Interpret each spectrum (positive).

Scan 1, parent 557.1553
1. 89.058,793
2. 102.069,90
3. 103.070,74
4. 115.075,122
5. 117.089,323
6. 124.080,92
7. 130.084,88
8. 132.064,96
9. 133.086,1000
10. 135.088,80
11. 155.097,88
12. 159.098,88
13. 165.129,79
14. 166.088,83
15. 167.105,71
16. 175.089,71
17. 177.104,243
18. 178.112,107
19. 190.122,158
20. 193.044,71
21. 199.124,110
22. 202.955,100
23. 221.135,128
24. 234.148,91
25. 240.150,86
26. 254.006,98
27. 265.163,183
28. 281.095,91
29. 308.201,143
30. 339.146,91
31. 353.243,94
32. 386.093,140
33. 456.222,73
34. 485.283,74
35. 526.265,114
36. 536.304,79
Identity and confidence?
By mass alone: 165.129 C11H17O+, 132.064 C5H10NO3+, 89.058 C4H9O2+. Possible markers: 89.058 (polyethylene glycol unit). Formula: undetermined. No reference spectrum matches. RT 4.3 min.

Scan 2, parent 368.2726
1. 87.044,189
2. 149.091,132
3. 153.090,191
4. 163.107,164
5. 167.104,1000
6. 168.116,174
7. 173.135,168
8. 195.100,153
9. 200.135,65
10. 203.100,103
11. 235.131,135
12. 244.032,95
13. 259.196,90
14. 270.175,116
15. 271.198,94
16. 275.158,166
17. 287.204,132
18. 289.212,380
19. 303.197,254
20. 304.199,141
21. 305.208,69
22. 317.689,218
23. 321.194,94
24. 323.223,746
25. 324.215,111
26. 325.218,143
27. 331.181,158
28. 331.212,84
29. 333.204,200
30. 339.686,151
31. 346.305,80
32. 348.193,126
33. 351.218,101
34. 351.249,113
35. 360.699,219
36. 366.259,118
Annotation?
Neutral losses: NH3 to 351.249. By mass alone: 87.044 C4H7O2+. Formula: undetermined. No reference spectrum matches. RT 4.8 min.

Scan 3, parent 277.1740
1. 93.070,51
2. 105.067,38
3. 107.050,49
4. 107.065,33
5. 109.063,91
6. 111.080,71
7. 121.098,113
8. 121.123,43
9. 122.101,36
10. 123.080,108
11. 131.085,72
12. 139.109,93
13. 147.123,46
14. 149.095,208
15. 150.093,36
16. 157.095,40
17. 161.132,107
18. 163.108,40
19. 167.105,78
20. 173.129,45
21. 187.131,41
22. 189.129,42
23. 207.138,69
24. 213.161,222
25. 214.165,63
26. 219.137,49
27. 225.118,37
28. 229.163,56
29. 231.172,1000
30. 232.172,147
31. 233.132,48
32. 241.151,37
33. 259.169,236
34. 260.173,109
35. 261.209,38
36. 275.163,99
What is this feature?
By mass alone: 93.070 C7H9+. Formula candidates: C12H25N2O5+, score 0.33. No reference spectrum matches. RT 4.3 min.

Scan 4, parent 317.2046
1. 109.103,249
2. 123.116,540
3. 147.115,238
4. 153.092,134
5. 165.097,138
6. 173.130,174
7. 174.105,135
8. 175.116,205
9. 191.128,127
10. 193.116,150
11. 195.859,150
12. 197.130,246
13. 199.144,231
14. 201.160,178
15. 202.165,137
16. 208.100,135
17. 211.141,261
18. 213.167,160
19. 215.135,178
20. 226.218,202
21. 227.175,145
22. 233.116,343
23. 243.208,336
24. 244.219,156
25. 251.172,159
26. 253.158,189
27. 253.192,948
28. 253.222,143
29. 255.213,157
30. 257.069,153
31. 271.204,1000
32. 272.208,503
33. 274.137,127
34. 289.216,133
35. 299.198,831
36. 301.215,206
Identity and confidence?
Tentative composition C18H30NaO3+. The call may need more than this one scan. RT 4.5 min.
Fragment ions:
- 109.103 C8H13+
- 123.116 C9H15+
- 153.092 C9H13O2+
- 233.116 C12H18NaO3+ (loss of C6H12)
- 271.204 C17H28NaO+ (loss of CH2O2)
- 289.216 C17H30NaO2+ (loss of CO)
- 299.198 C18H28NaO2+ (loss of H2O)

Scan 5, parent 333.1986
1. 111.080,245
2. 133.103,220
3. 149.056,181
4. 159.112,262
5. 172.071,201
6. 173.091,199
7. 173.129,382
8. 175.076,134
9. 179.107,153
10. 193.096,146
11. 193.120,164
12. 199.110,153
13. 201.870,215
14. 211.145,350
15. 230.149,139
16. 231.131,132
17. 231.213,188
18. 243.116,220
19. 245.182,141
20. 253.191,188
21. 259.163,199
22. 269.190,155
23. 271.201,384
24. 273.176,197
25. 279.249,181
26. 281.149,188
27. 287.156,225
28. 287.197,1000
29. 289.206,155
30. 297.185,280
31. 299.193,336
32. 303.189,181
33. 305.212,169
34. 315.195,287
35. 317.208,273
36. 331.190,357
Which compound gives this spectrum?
Neutral losses: CH2O to 303.189, C2H6O to 287.156, C2H4O2 to 273.176. Formula candidates: C15H29N2O6+, score 0.09. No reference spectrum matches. RT 4.6 min.

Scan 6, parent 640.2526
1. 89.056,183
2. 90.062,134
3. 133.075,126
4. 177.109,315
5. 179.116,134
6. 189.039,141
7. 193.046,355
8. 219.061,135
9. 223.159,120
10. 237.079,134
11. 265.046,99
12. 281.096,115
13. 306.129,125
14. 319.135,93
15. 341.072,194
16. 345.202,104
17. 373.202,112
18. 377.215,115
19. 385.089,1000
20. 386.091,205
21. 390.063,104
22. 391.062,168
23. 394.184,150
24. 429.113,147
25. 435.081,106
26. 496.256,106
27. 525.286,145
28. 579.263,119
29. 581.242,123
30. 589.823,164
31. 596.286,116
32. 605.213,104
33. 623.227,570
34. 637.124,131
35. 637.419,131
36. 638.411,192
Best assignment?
Neutral losses: NH3 to 623.227, H2O + NH3 to 605.213. Formula candidates: C25H42N3O16+, score 0.15. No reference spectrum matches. RT 4.4 min.

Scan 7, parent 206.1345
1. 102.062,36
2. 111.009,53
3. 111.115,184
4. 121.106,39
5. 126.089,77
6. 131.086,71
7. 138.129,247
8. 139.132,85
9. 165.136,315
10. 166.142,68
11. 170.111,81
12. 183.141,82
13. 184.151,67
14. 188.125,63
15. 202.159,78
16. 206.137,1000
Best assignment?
Neutral losses: H2O to 188.125. Formula: undetermined. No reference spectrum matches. RT 4.3 min.

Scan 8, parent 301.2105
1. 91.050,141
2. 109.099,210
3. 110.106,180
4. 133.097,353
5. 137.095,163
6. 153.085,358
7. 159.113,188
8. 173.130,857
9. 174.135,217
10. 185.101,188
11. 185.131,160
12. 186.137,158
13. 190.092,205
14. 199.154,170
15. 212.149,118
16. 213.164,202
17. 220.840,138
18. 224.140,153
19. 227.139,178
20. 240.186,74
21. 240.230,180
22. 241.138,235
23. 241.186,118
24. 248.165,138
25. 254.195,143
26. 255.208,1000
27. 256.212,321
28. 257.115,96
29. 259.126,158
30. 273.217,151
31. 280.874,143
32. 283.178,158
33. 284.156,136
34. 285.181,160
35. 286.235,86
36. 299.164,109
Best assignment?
Neutral losses: CO to 273.217. Formula candidates: C15H29N2O4+, score 0.71. The first would be C15H28N2O4 as [M+H]+. If C15H29N2O4+: main product ions: 285.181 C14H25N2O4+, 273.217 C14H29N2O3+, 255.208 C14H27N2O2+, 248.165 C15H22NO2+, 227.139 C11H19N2O3+, 185.131 C14H17+, 173.130 C13H17+, 159.113 C7H15N2O2+, 153.085 C4H13N2O4+, 137.095 C9H13O+, 133.097 C5H13N2O2+, 109.099 C8H13+, 91.050 C2H7N2O2+. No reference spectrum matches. RT 4.3 min.

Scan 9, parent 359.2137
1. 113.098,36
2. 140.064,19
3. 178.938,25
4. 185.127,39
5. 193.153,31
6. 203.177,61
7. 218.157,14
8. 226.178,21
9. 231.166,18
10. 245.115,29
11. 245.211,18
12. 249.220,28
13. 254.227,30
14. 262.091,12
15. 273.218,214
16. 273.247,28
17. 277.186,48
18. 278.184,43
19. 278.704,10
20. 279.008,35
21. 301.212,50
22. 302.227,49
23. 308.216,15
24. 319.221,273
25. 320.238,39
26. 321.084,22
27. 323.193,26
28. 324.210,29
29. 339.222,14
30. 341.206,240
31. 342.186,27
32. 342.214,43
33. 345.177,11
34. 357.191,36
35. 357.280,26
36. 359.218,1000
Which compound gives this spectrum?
Neutral losses: H2O to 341.206. Formula candidates: C17H31N2O6+, score 0.26. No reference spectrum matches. RT 4.3 min.

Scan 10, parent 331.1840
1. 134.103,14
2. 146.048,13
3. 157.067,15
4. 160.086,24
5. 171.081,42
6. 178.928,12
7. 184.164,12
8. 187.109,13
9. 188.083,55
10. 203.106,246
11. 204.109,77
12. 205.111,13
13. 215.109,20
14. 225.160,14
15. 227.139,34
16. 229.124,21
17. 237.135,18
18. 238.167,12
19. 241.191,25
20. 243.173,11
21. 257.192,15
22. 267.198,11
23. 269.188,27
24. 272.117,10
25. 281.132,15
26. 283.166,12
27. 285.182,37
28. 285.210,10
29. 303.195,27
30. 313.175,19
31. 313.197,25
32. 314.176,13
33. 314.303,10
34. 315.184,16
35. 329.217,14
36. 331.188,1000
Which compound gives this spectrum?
Formula candidates: C15H27N2O6+, score 0.45. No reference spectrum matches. RT 4.4 min.

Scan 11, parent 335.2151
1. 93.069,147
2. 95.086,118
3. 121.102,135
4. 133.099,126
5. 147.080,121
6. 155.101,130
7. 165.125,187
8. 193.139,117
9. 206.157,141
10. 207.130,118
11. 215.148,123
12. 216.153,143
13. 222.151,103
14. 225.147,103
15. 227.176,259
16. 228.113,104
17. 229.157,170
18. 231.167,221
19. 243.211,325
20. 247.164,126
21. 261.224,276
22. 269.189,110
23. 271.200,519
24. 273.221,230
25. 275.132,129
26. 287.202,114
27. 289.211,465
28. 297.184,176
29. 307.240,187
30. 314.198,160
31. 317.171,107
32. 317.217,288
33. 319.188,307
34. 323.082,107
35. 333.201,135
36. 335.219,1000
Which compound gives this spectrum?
Neutral losses: CH2O2 to 289.211, CH2O2 + H2O to 271.200. By mass alone: 121.102 C9H13+. Formula: undetermined. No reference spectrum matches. RT 4.5 min.

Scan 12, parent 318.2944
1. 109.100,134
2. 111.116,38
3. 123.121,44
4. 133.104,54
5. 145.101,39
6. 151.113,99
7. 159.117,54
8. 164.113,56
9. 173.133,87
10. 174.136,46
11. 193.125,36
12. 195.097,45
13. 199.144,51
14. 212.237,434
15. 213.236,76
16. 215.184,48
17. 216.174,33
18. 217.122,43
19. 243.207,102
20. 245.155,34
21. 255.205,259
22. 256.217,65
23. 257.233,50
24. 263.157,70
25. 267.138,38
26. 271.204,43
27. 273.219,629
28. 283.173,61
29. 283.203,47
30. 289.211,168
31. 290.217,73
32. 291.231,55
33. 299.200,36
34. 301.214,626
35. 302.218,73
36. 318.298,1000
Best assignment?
Tentative composition C18H38NO3+. The selected precursor is its M+2 isotope peak. RT 4.8 min.

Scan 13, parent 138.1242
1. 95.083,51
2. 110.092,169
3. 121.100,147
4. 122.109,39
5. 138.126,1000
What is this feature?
Tentative composition C7H17NNa+. A better scan would help confirm this. RT 4.7 min.

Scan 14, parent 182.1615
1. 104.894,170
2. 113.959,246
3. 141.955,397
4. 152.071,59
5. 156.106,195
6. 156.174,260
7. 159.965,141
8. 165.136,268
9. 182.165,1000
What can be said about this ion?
Neutral losses: NH3 to 165.136. Formula: undetermined. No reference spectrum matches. RT 4.3 min.

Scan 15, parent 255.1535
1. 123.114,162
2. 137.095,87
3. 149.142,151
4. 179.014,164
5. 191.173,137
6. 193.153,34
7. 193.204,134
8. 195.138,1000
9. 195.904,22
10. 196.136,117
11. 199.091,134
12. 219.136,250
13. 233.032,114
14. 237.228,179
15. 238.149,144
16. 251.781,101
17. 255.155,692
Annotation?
Tentative composition C12H24NaO4+. A better scan would help confirm this. RT 4.5 min.
Fragment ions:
- 195.138 C12H19O2+ (loss of H5NaO2)
- 255.155 precursor

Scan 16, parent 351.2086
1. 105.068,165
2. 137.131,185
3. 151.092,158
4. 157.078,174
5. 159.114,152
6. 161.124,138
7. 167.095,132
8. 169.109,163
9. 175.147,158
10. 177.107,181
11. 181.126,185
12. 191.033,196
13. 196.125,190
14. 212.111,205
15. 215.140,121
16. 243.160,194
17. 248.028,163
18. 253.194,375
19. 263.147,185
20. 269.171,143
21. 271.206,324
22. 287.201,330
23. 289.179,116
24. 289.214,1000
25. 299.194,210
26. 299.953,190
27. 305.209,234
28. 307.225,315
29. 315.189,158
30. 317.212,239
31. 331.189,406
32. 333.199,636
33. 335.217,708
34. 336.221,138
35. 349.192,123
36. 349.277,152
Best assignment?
Tentative composition C20H29O5+. The selected precursor is its M+2 isotope peak. RT 4.7 min.

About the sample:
Organism: Homo sapiens
Instrument: maXis
Preparation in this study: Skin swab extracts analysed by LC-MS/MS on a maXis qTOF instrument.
Material: skin swab extract
Dataset: skin swabs
Repository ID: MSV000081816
